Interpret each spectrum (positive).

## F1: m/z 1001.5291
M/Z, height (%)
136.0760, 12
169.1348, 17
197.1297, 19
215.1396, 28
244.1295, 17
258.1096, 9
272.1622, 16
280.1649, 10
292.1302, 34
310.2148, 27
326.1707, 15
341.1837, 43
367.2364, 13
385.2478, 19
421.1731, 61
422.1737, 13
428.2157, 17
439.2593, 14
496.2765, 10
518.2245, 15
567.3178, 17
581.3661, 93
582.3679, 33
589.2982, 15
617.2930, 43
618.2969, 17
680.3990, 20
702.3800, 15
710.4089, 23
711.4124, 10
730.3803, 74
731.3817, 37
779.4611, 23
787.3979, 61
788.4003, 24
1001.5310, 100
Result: Likely formula C47H72N10O14 ([M+H]+, ion C47H73N10O14+). Class: Carboxylic acids and derivatives. Confidence 0.84. Retention 3.1 min.
Peak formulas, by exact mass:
- 136.0760 = C8H10NO+
- 169.1348 = C9H17N2O+
- 197.1297 = C10H17N2O2+
- 215.1396 = C10H19N2O3+
- 1001.5310 = C47H73N10O14+ precursor
Possible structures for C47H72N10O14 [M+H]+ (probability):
- CC(C)CC(NC(=O)C(NC(=O)C1CCCN1C(=O)C(CCC(=O)O)NC(=O)C(CCC(N)=O)NC(=O)C(N)Cc1ccc(O)cc1)C(C)C)C(=O)NCC(=O)N1CCCC1C(=O)NC(C(=O)O)C(C)C, p=43%
- something else, p=57%

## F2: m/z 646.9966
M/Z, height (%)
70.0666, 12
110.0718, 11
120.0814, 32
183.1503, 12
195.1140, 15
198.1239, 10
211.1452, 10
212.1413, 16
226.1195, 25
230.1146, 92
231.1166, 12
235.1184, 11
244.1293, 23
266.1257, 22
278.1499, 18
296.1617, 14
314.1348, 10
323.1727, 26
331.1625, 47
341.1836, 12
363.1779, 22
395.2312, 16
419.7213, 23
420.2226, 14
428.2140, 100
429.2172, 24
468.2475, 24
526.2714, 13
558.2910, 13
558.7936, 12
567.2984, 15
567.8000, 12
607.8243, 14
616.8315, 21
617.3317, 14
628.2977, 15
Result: Small ions: 120.0814 C8H10N+, 70.0666 C4H8N+. Often a marker: 120.0814 (phenylalanine immonium); isomers are possible. Retention 3.1 min.

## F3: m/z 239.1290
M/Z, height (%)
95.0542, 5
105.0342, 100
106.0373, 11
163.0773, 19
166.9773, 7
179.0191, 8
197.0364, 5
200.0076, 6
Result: Likely formula C13H18O4 ([M+H]+, ion C13H19O4+). Class: Benzene and substituted derivatives. This scan alone may not settle the call. Confidence 0.87. Retention 3.8 min.
Peak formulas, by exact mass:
- 105.0342 = C7H5O+ (C6H14O3 lost)

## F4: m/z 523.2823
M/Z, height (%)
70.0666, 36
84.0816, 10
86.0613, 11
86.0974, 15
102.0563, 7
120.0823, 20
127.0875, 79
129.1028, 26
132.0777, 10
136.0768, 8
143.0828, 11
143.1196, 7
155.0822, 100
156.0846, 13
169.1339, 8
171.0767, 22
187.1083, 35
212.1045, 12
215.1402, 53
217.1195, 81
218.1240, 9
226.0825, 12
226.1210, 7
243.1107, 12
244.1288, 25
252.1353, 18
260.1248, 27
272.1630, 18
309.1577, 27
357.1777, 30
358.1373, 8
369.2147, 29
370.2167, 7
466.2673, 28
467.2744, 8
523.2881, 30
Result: Small ions: 143.1196 C7H15N2O+, 136.0768 C8H10NO+, 120.0823 C8H10N+, 102.0563 C4H8NO2+, 86.0974 C5H12N+, 86.0613 C4H8NO+, 84.0816 C5H10N+. Often a marker: 120.0823 (phenylalanine immonium), 86.0974 (leucine or isoleucine immonium); isomers are possible. Retention 2.4 min.

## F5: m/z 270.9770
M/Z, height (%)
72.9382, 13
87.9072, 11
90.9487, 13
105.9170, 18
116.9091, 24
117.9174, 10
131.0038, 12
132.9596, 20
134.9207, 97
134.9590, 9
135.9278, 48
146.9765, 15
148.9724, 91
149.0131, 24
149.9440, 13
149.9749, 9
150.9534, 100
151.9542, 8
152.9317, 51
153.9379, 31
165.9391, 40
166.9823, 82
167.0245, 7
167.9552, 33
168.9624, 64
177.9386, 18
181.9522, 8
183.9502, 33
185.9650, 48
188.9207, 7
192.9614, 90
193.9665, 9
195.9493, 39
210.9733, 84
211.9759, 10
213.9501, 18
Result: Likely inorganic or metal-containing ion. Confidence 0.80. Retention 9.7 min.

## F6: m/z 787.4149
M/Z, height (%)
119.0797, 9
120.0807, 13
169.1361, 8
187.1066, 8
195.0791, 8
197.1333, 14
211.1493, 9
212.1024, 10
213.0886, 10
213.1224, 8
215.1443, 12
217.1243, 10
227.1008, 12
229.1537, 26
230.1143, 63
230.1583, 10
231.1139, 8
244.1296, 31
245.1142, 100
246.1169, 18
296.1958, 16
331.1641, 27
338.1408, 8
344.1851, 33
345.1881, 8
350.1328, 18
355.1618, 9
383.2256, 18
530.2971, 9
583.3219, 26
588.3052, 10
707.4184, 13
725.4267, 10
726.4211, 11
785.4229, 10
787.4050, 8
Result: Small ions: 120.0807 C8H10N+. Retention 3.4 min.

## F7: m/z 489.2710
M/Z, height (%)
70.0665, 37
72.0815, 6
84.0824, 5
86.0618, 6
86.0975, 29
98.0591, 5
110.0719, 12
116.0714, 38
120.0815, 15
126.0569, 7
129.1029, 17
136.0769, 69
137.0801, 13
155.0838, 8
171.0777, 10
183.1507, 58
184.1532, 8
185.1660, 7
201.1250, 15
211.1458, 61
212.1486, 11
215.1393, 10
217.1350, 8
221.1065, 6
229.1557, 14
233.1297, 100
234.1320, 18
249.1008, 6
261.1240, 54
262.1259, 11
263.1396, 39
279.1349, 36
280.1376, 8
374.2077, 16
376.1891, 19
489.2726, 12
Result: [M+H]+ of C25H36N4O6; a weak lead is CC(C)CC(N)C(=O)N1CCCC1C(=O)NC(Cc1ccc(O)cc1)C(=O)N1CCCC1C(=O)O or something close to it. Class: Polypeptides. Confidence 0.52. Retention 2.8 min.
Peak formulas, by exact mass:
- 70.0665 = C4H8N+
- 72.0815 = C4H10N+
- 86.0975 = C5H12N+
- 110.0719 = C5H8N3+
- 116.0714 = C5H10NO2+
- 120.0815 = C8H10N+
- 136.0769 = C8H10NO+
- 171.0777 = C7H11N2O3+
- 183.1507 = C10H19N2O+
- 185.1660 = C10H21N2O+
- 201.1250 = C9H17N2O3+
- 211.1458 = C11H19N2O2+
- 215.1393 = C10H19N2O3+
- 217.1350 = C13H17N2O+
- 221.1065 = C15H13N2+
- 229.1557 = C11H21N2O3+
- 233.1297 = C13H17N2O2+
- 261.1240 = C14H17N2O3+
- 263.1396 = C14H19N2O3+
- 279.1349 = C14H19N2O4+
- 374.2077 = C20H28N3O4+ (C5H9NO2 lost)
- 489.2726 = C25H37N4O6+ precursor
Possible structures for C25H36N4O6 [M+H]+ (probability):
- CC(C)CC(N)C(=O)N1CCCC1C(=O)NC(Cc1ccc(O)cc1)C(=O)N1CCCC1C(=O)O, p=34%
- CCC(C)C(N)C(=O)N1CCCC1C(=O)NC(Cc1ccc(O)cc1)C(=O)N1CCCC1C(=O)O (in silico), p=6%
- something else, p=60%

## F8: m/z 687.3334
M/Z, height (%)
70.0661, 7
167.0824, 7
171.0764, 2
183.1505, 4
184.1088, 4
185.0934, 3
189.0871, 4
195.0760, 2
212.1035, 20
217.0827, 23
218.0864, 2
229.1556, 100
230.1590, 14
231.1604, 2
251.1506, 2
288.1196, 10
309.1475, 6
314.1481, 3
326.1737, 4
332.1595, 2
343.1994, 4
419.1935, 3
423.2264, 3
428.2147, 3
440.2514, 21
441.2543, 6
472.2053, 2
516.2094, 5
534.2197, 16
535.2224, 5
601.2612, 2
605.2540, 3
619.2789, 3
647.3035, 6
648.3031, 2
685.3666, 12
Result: Small ions: 70.0661 C4H8N+. Retention 3.2 min.

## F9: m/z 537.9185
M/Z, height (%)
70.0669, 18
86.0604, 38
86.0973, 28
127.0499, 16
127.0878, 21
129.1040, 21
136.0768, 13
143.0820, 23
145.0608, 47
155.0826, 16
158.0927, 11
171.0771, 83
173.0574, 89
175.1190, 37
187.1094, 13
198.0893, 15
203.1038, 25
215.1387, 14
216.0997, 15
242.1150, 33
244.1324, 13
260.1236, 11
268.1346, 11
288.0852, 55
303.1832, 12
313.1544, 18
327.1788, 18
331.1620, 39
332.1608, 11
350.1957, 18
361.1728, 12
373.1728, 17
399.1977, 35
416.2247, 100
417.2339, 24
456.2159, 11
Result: Small ions: 145.0608 C5H9N2O3+, 136.0768 C8H10NO+, 127.0878 C6H11N2O+, 86.0973 C5H12N+, 86.0604 C4H8NO+. Often a marker: 86.0973 (leucine or isoleucine immonium); isomers are possible. Retention 2.3 min.

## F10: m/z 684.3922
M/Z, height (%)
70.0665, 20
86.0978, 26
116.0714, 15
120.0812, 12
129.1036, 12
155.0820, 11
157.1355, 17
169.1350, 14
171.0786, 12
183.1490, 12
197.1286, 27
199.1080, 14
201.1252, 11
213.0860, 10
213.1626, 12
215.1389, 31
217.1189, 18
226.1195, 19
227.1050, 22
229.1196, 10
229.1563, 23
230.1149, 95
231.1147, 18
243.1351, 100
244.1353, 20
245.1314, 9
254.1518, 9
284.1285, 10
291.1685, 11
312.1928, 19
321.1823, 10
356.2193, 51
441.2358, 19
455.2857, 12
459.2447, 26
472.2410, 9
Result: Likely formula C31H53N7O10 ([M+H]+, ion C31H54N7O10+). Class: Carboxylic acids and derivatives. This scan alone may not settle the call. Confidence 0.86. Retention 2.9 min.
Peak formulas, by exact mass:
- 70.0665 = C4H8N+
- 86.0978 = C5H12N+
- 116.0714 = C5H10NO2+
- 120.0812 = C8H10N+
- 155.0820 = C7H11N2O2+
- 169.1350 = C9H17N2O+
- 171.0786 = C10H9N3+•
- 183.1490 = C10H19N2O+
- 197.1286 = C10H17N2O2+
- 199.1080 = C9H15N2O3+
- 201.1252 = C9H17N2O3+
- 215.1389 = C10H19N2O3+
- 226.1195 = C10H16N3O3+
- 229.1563 = C11H21N2O3+
- 231.1147 = C13H15N2O2+
- 245.1314 = C19H17+
- 254.1518 = C12H20N3O3+
- 441.2358 = C20H33N4O7+

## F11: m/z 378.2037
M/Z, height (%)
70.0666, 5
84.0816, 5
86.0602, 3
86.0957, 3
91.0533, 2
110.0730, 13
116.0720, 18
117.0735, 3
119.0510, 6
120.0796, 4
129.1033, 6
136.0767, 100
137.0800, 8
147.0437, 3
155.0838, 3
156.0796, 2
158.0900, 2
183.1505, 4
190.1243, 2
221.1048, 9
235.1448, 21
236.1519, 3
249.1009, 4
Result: [M+H]+ of C19H27N3O5; probably Tyr-Val-Pro, CC(C)C(NC(=O)C(N)Cc1ccc(O)cc1)C(=O)N1CCCC1C(=O)O or a near isomer. Class: Carboxylic acids and derivatives. Confidence 0.76. Retention 2.0 min.
Peak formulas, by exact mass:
- 70.0666 = C4H8N+
- 84.0816 = C5H10N+
- 116.0720 = C5H10NO2+
- 136.0767 = C8H10NO+
- 235.1448 = C13H19N2O2+ (C6H9NO3 lost)
Possible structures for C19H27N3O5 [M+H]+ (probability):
- Tyr-Val-Pro, CC(C)C(NC(=O)C(N)Cc1ccc(O)cc1)C(=O)N1CCCC1C(=O)O, p=76%
- something else, p=24%

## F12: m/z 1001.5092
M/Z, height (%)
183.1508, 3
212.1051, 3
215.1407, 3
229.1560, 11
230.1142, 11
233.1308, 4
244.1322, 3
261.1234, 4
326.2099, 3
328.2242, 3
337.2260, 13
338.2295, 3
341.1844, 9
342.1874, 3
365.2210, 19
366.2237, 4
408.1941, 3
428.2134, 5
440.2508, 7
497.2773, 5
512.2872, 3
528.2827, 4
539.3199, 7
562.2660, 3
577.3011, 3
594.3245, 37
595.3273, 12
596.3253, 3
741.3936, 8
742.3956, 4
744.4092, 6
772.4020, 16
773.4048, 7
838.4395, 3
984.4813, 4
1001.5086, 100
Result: [M+H]+ of C50H68N10O12; a weak lead is CCC(C)C(NC(=O)C1CCCN1C(=O)CNC(=O)C1CCCN1C(=O)C(Cc1ccccc1)NC(=O)C1CCCN1C(=O)C(N)Cc1ccc(O)cc1)C(=O)N1CCCC1C(=O)NC(CC(N)=O)C(=O)O or something close to it. Class: Carboxylic acids and derivatives. Confidence 0.50. Retention 3.2 min.
Peak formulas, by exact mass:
- 183.1508 = C10H19N2O+
- 215.1407 = C10H19N2O3+
- 229.1560 = C11H21N2O3+
- 233.1308 = C13H17N2O2+
- 984.4813 = C50H66N9O12+ (NH3 lost)
- 1001.5086 = C50H69N10O12+ precursor
Possible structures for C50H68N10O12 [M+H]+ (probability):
- CCC(C)C(NC(=O)C1CCCN1C(=O)CNC(=O)C1CCCN1C(=O)C(Cc1ccccc1)NC(=O)C1CCCN1C(=O)C(N)Cc1ccc(O)cc1)C(=O)N1CCCC1C(=O)NC(CC(N)=O)C(=O)O, p=38%
- something else, p=62%

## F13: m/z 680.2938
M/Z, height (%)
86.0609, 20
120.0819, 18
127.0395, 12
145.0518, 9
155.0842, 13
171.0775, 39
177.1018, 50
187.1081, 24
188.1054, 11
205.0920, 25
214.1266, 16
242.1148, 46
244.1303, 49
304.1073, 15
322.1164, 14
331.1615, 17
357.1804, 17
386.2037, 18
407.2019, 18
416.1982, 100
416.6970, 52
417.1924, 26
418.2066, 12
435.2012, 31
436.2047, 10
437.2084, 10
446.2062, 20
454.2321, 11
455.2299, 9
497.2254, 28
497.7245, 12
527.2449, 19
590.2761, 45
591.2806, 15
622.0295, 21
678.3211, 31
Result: Small ions: 120.0819 C8H10N+, 86.0609 C4H8NO+. Often a marker: 120.0819 (phenylalanine immonium); isomers are possible. Retention 2.2 min.

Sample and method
Organism or sample type: Akkermansia muciniphila
Acquired on: impact HD
Sample metadata: time: 48 h; extract: methanol-water (4:1); setting: anaerobic; material: bacterial culture; strain: ATCC BAA-835; treatment: no compound mix (control); medium: diluted BHI
Project: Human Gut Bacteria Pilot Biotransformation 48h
